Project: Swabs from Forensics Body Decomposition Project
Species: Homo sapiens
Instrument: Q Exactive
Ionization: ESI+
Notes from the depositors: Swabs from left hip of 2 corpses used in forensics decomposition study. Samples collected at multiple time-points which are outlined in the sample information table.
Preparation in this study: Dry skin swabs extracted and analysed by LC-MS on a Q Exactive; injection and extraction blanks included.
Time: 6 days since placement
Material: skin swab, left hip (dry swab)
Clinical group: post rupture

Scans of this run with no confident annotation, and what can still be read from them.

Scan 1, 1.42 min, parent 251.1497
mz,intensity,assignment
246.9280,141,
235.1213,134,
228.9136,328,
218.9292,225,
208.9869,136,
200.9182,265,
133.0860,450,
131.0703,338,C6H11O3+
121.0873,154,C5H13O3+
110.0613,154,
104.1073,244,
103.0768,209,C5H11O2+
103.0395,519,C4H7O3+
101.0610,198,C5H9O2+
95.0869,133,C7H11+
93.0712,148,C7H9+
89.0602,926,C4H9O2+
87.0446,999,C4H7O2+
ID: Likely formula C11H22O6 ([M+H]+, ion C11H23O6+). (p = 0.82)

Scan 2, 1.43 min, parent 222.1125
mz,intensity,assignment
222.1123,558,C12H16NO3+ precursor
200.9723,140,
199.9965,109,
178.1225,265,C11H16NO+ (loss of CO2)
177.9565,90,
176.9830,81,
165.0565,69,C9H9O3+ (loss of C3H7N)
164.0724,87,C9H10NO2+ (loss of C3H6O)
163.0389,101,C9H7O3+ (loss of C3H9N)
155.9748,123,
135.0439,71,C8H7O2+ (loss of C4H9NO)
121.0650,211,C8H9O+
119.0494,256,C8H7O+
107.0494,999,C7H7O+
103.0756,89,C5H11O2+
91.0546,77,C7H7+
89.0602,129,
76.0400,304,C2H6NO2+
ID: Likely formula C12H15NO3 ([M+H]+, ion C12H16NO3+). (p = 0.85)

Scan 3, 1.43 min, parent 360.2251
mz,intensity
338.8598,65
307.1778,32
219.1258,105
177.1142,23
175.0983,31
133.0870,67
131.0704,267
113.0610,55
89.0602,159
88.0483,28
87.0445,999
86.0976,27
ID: Fragments with one fitting formula: 89.0602 C4H9O2+, 87.0445 C4H7O2+. Commonly read as 89.0602 (polyethylene glycol unit), though other structures fit. No formula scored well. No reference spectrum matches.
